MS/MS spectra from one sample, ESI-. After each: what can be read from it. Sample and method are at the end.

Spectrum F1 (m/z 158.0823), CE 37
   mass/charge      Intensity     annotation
        72.045           1000 C3H6NO- (loss of C4H6O2)
        72.419            480
        82.703            265
       116.072            261 C5H10NO2- (loss of C2H2O)
       148.857            242
ID: C7H12NO3-; most likely C7H13NO3 as [M-H]-. No structure assigned. Elutes at 0.3 min.

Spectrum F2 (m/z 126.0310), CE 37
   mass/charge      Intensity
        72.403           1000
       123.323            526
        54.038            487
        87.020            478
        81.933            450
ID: C4H4N3O2-; most likely C4H5N3O2 as [M-H]-. No structure assigned. Much of the strong signal is not assigned to this ion. The spectrum may be mixed. Elutes at 0.3 min.

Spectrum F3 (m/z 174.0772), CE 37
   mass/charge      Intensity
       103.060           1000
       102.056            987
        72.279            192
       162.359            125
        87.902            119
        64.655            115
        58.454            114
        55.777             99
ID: C7H12NO4-; most likely C7H13NO4 as [M-H]-. No structure assigned. Much of the strong signal is not assigned to this ion. Elutes at 0.3 min.

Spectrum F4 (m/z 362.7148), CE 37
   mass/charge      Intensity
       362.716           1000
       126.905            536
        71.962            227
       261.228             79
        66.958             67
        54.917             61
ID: Reads as inorganic or metal-containing ion. Elutes at 0.4 min.

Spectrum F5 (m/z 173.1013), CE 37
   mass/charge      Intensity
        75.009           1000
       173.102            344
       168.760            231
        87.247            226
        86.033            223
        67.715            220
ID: C8H14NO3-; most likely C8H15NO3 as [M-H]-. No structure assigned. The selected precursor is its M+1 isotope peak. Elutes at 0.4 min.

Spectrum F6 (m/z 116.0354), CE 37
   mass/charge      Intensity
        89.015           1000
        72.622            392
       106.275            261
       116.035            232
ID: Best ion formula, uncertain: C4H6NO3-. A better scan would help confirm this. Much of the strong signal is not assigned to this ion. The spectrum may be mixed. Elutes at 0.4 min.

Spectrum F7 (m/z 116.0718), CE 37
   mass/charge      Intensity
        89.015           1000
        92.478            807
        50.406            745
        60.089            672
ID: The ion is C5H10NO2-. A better scan would help confirm this. Much of the strong signal is not assigned to this ion. The spectrum may be mixed. Elutes at 0.4 min.

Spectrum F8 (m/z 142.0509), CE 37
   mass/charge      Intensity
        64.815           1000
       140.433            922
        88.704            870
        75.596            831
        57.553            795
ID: Best ion formula, uncertain: C6H8NO3-. Another ion of the same compound would help confirm this. Much of the strong signal is not assigned to this ion. Elutes at 0.4 min.

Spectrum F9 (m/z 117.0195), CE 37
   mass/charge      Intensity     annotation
        73.029           1000 C3H5O2- (loss of CO2)
        72.025            802
       117.021            472    precursor
        72.022            199
        76.051            175
ID: C4H5O4-; most likely C4H6O4 as [M-H]-. No structure assigned. The spectrum may be mixed. Elutes at 0.4 min.
Possible structures for C4H6O4 [M-H]- (probability): Succinic acid, O=C(O)CCC(=O)O, p=34% | 2,3-dihydroxybut-2-enoic acid, CC(O)=C(O)C(=O)O, p=11% | Methylmalonic acid, CC(C(=O)O)C(=O)O, p=11% | something else, p=44%

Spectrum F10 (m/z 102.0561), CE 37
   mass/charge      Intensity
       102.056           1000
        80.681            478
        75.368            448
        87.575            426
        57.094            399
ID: The ion is C4H8NO2-. Possibly formed in the source. Much of the strong signal is not assigned to this ion. Elutes at 0.5 min.

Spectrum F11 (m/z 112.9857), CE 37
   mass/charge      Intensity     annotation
        68.996           1000 CF3- (loss of CO2)
        72.535             53
        76.716             50
        75.710             46
ID: The ion is C2F3O2-. Possibly formed in the source. Elutes at 0.5 min.

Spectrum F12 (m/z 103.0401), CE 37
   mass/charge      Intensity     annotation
        59.014           1000 C2H3O2- (loss of C2H4O)
       103.040             67    precursor
        64.960             50
ID: The ion is C4H7O3-. A better scan would help confirm this. Elutes at 0.5 min.

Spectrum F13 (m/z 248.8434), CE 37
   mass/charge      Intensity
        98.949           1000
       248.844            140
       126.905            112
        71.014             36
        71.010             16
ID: Reads as inorganic or metal-containing ion. Elutes at 0.5 min.

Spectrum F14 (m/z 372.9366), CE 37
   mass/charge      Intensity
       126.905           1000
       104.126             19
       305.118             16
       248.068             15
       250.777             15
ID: Reads as inorganic or metal-containing ion. Elutes at 0.5 min.

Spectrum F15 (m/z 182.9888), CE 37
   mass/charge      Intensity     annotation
       112.986           1000 C2F3O2- (loss of CHF3)
        68.996            714         CF3-
        72.649             34
       141.456             30
       111.399             30
        93.672             29
ID: The ion is C3HF6O2-. Elutes at 0.6 min.

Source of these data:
Source: Mus musculus
MS platform: Thermo Q Exactive Plus Orbitrap
Genotype: wild type
Material: primary hepatocytes
Time: 60 min after glutamine
Treatment: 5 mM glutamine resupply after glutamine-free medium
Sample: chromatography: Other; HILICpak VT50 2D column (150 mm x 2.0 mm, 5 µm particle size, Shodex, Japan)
Study: GLS2KO vs WT mouse hepatocytes
Accession: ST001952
